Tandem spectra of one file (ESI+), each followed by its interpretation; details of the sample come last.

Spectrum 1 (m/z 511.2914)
72.0812 103 C4H10N+
113.0616 36
120.0801 802 C8H10N+
121.0838 68
166.0849 150 C9H12NO2+
171.1488 129 C9H19N2O+
199.1441 76 C10H19N2O2+
219.1490 999 C13H19N2O+
220.1505 177
247.1441 549 C14H19N2O2+
248.1455 70
261.1028 54
265.1552 164 C17H19N3+•
266.1585 49
275.1178 212 C18H15N2O+
346.2116 43 C19H28N3O3+
430.3073 36
495.2024 39
-> [M+H]+ of C28H38N4O5; a weak lead is Bilaid A, CC(C)C(NC(=O)C(N)Cc1ccccc1)C(=O)NC(C(=O)NC(Cc1ccccc1)C(=O)O)C(C)C or something close to it. RT = 223 s.
Candidates for C28H38N4O5 [M+H]+, with the chance of each: 0.69 Bilaid A, CC(C)C(NC(=O)C(N)Cc1ccccc1)C(=O)NC(C(=O)NC(Cc1ccccc1)C(=O)O)C(C)C; 0.31 none of these

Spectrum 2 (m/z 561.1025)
472.0787 169 C26H16O9+•
483.0687 194 C27H15O9+
484.0787 111 C27H16O9+•
490.0873 327 C26H18O10+•
491.0943 138 C26H19O10+
500.0778 133
501.0842 95
511.0642 195 C28H15O10+
512.0728 115 C28H16O10+•
515.0961 140 C28H19O10+
528.0678 209 C28H16O11+•
529.0759 355 C28H17O11+
530.0843 208 C28H18O11+•
531.0858 99
543.0954 169
546.0808 999
547.0826 251
561.1036 740
-> C29H21O12+; most likely C29H20O12 as [M+H]+. No structure assigned. RT = 228 s

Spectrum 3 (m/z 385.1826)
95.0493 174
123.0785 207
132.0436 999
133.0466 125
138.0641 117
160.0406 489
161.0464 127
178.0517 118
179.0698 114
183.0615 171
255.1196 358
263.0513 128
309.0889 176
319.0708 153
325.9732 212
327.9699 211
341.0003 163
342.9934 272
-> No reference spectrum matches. Formula: undetermined. Low-mass fragments fit 95.0493 C6H7O+. RT = 229 s

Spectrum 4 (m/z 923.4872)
241.0970 56 C14H13N2O2+
275.2000 105 C18H27O2+
292.2248 46
293.2126 48
299.1367 50
310.2388 92
403.2566 45 C23H35N2O4+
420.1879 156
421.2737 134
457.2227 98
458.2211 45
485.2152 999
486.2190 255
503.2252 693
504.2282 150
895.4865 45 C45H67N8O11+
905.4752 59 C46H65N8O11+
923.4927 178 precursor
-> Tentatively CC(O)CCCC=CC=CC(=O)CCCCCCCC(=O)NC(CCC(N)=O)C(=O)NC1C(O)=NCCC(O)=NC(Cc2c[nH]c3ccccc23)C(O)=NC(CO)C(O)=NCC(=O)OC1C (C46H66N8O12, [M+H]+). Class: Peptidomimetics. RT = 233 s.
Candidates for C46H66N8O12 [M+H]+, with the chance of each: 0.63 CC(O)CCCC=CC=CC(=O)CCCCCCCC(=O)NC(CCC(N)=O)C(=O)NC1C(O)=NCCC(O)=NC(Cc2c[nH]c3ccccc23)C(O)=NC(CO)C(O)=NCC(=O)OC1C; 0.37 none of these

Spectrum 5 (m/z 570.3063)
124.0387 179 C6H6NO2+
494.2907 186
495.2914 40
510.2855 280
511.2881 96
529.0782 60
538.2797 999 C32H36N5O3+
539.2833 379
540.2867 74
546.0780 37
570.3066 301 precursor
-> Tentative composition C33H40N5O4+. RT = 236 s.
Candidates for C33H39N5O4 [M+H]+, with the chance of each: 0.19 C=CC1=C(C)c2cc3nc(c(C)c4[nH]c(cc5[nH]c(cc1n2)c(C)c5CC)c(C)c4C(=O)O)C(CCNOOC)C3C; 0.81 none of these

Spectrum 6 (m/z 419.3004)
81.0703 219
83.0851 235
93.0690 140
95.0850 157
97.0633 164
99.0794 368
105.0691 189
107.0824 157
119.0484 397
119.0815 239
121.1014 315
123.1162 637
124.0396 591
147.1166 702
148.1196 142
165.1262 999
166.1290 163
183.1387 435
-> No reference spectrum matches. Formula candidates: C23H39N4O3+ (score 0.08, explains 70%). Low-mass fragments fit 147.1166 C11H15+, 123.1162 C9H15+, 119.0815 C4H11N2O2+, 105.0691 C8H9+, 95.0850 C7H11+, 93.0690 C7H9+, 83.0851 C6H11+. RT = 236 s

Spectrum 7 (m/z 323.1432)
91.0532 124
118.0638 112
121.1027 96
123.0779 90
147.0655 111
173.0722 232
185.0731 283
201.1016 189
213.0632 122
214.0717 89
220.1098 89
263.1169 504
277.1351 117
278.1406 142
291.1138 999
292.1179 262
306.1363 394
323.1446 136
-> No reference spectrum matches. Formula: undetermined. Low-mass fragments fit 91.0532 C7H7+. RT = 237 s

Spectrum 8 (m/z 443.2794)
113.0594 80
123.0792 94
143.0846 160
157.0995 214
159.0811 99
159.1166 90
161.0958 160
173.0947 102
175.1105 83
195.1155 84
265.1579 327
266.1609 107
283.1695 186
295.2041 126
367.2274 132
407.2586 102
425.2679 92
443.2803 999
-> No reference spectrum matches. Formula: undetermined. Precursor loses H2O to 425.2679, 2 H2O to 407.2586. Low-mass fragments fit 159.1166 C12H15+, 143.0846 C11H11+, 113.0594 C6H9O2+. RT = 238 s

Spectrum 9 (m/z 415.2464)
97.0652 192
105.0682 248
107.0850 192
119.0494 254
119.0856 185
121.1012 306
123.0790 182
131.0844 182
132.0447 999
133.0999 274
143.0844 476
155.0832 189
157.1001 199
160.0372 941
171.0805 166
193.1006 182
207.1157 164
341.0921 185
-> Tentative composition C25H35O5+. RT = 239 s

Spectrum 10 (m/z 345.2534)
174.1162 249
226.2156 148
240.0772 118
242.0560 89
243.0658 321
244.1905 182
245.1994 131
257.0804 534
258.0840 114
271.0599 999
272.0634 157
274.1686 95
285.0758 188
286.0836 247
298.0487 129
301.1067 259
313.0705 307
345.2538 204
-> Composition C21H33N2O2+; not identified further. A better scan would help confirm this. Some main peaks are unassigned, so the spectrum may be mixed. RT = 242 s

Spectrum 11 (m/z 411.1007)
123.0415 47
132.0438 999 C8H6NO+
133.0480 106
150.0548 67 C8H8NO2+
160.0383 246 C9H6NO2+
161.0440 103
223.0928 41
275.0778 36
276.0874 89
303.0787 40
304.0847 51
335.1036 69
336.1132 69
-> Tentative composition C21H19N2O5S+. RT = 247 s

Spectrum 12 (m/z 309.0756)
265.0493 449 C16H9O4+
266.0558 221 C16H10O4+•
267.0598 37
281.0807 73 C17H13O4+
293.0449 42
294.0519 999 C17H10O5+•
295.0551 178
309.0759 486 precursor
-> [M+H]+ of C18H12O5; a weak lead is COc1cc2c(c3oc4ccccc4c(=O)c13)C1C=COC1O2 or something close to it. Class: Benzopyrans. RT = 251 s

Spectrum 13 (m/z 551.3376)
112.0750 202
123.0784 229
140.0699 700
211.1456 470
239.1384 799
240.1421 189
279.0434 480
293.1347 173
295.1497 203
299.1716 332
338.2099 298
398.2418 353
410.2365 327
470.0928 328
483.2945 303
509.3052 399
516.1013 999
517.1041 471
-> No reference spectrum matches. Formula: undetermined. Low-mass fragments fit 140.0699 C7H10NO2+, 112.0750 C6H10NO+. RT = 251 s

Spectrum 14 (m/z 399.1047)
165.0548 31
294.0494 293 C15H11NaO5+•
325.0681 999
326.0727 162
353.0643 82
371.0734 36
399.1047 928 precursor
-> [M+Na]+ of C19H20O8; a weak lead is Ethyl Asterrate, CCOC(=O)c1c(O)cc(C)cc1Oc1c(OC)cc(O)cc1C(=O)OC or something close to it. RT = 255 s.
Candidates for C19H20O8 [M+Na]+, with the chance of each: 0.16 Pestalotione D, CCOC(=O)c1c(O)cc(C)cc1Oc1c(O)cc(OC)cc1C(=O)OC; 0.15 Ethyl Asterrate, CCOC(=O)c1c(O)cc(C)cc1Oc1c(OC)cc(O)cc1C(=O)OC; 0.69 none of these

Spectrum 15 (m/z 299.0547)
105.0701 67
107.0859 50
109.0659 48
109.1002 42
111.0798 40
115.0737 43
119.0852 42
121.1002 63
123.0790 107
137.0953 61
172.9931 55
179.1068 46
200.0476 48
215.0689 49 C13H11O3+
228.0398 289 C13H8O4+•
284.0301 527 C15H8O6+•
285.0343 89
299.0537 999 precursor
-> Tentative composition C16H11O6+. RT = 256 s.
Candidates for C16H10O6 [M+H]+, with the chance of each: 0.06 3'-Methoxycoumestrol, COc1cc2c(cc1O)oc1c3ccc(O)cc3oc(=O)c21; 0.05 Isotrifoliol, COc1cc(O)cc2oc(=O)c3c4ccc(O)cc4oc3c12; 0.89 none of these

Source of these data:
Sample origin: Penicillium multicolor
Instrument: impact HD
Preparation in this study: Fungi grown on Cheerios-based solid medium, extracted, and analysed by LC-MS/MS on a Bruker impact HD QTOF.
Material: fungal culture extract
Medium: Cheerios-based medium
Title: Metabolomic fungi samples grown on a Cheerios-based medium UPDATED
